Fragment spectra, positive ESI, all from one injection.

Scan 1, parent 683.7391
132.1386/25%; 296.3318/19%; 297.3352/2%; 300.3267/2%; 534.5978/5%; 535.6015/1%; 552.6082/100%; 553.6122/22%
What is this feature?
Likely inorganic or metal-containing ion. Retention 68.1 min.

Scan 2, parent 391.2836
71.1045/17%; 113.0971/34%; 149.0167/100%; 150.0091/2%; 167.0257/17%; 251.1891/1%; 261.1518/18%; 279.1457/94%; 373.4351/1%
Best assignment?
Ion formula probably C24H39O4+. This scan alone may not settle the call. Much of the strong signal is not assigned to this ion. Retention 68.2 min.

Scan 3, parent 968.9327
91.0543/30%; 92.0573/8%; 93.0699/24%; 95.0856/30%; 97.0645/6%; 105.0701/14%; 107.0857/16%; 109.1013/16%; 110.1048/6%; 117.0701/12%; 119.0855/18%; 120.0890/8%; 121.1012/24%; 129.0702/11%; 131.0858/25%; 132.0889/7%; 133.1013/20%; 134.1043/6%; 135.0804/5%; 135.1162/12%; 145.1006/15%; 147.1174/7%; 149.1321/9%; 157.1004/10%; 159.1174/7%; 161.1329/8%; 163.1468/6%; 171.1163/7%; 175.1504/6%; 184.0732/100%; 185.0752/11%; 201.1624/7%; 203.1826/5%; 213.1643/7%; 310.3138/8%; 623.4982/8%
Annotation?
Low-mass fragments fit 161.1329 C12H17+, 159.1174 C12H15+, 147.1174 C11H15+, 133.1013 C10H13+, 131.0858 C10H11+, 129.0702 C10H9+, 121.1012 C9H13+, 119.0855 C9H11+, 117.0701 C9H9+, 109.1013 C8H13+, 107.0857 C8H11+, 105.0701 C8H9+, 95.0856 C7H11+, 93.0699 C7H9+, 91.0543 C7H7+. Often a marker: 91.0543 (benzyl or tropylium); isomers are possible. No confident formula. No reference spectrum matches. Retention 68.0 min.

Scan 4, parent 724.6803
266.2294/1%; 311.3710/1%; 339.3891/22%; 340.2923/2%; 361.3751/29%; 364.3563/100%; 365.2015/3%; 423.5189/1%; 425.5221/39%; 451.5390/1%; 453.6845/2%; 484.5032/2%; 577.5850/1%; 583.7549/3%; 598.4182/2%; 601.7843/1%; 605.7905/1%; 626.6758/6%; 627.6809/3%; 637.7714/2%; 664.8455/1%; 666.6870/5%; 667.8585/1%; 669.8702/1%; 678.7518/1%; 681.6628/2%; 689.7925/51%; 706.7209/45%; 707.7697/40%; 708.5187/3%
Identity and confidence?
Ion formula probably C45H90NO5+. Much of the strong signal is not assigned to this ion. Retention 68.4 min.

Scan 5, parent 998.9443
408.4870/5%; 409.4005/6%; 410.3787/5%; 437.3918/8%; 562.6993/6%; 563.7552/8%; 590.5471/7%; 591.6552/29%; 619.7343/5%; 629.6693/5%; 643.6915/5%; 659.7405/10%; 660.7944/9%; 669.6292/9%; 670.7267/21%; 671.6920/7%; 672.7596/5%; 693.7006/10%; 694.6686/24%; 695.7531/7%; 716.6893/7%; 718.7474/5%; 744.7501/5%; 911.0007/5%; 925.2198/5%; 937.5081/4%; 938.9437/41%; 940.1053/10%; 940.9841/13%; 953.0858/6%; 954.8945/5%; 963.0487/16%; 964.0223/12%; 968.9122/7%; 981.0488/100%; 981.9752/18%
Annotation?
Ion formula probably C65H124NO5+. This scan alone may not settle the call. Retention 68.5 min.

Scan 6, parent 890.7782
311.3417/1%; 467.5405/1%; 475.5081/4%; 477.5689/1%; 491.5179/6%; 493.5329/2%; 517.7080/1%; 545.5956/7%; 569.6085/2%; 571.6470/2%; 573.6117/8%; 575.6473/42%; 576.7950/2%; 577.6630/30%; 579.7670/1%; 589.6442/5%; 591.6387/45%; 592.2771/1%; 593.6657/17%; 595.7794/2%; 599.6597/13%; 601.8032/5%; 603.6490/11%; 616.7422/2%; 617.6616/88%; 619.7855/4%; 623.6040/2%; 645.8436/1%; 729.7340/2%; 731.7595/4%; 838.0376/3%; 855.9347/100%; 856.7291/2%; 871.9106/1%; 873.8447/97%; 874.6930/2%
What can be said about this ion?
Ion formula C55H104NO7+; adduct and structure open. This scan alone may not settle the call. Retention 68.0 min.

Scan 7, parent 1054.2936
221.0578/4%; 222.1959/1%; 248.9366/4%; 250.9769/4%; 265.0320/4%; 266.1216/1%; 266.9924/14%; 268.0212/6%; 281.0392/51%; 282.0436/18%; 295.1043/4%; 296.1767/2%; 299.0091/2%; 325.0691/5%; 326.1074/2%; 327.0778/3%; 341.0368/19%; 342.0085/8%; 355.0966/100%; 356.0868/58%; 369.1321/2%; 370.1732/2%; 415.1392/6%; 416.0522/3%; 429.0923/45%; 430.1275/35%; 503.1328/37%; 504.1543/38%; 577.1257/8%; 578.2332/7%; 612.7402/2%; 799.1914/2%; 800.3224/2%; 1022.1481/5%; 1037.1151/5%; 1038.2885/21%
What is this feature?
Likely siloxane background ion. This scan alone may not settle the call. Retention 68.2 min.

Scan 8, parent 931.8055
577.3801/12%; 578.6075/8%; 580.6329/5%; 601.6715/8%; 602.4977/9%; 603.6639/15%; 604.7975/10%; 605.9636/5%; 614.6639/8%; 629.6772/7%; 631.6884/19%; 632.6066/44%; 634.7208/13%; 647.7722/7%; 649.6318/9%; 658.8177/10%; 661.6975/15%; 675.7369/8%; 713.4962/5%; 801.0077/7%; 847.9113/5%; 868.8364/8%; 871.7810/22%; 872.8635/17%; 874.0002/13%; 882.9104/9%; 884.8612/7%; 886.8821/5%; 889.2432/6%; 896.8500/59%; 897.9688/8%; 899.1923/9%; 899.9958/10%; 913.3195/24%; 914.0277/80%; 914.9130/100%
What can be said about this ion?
Ion formula C57H107N2O7+; adduct and structure open. This ion alone may not settle the call. Retention 68.1 min.

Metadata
Species: Mus musculus; MERS coronavirus
Acquired on: LTQ Orbitrap Velos
Study design: Lipidomics of lungs from hDPP4 transgenic mice infected with mouse-adapted icMERS-CoV at two doses, compared with mock-infected controls, sampled on days 2, 4 and 7. The study is part of a multi-omics compendium of host responses to viral infection.
Treatment: icMERS-CoV MA1 infection, 5x10^4 pfu
Method: lipidomics LC-MS/MS positive mode, LTQ Orbitrap Velos, HSS T3
Strain: C57BL/6J-hDPP4
Dose: 5x10^4 pfu
Material: lung
Time: day 2
Title: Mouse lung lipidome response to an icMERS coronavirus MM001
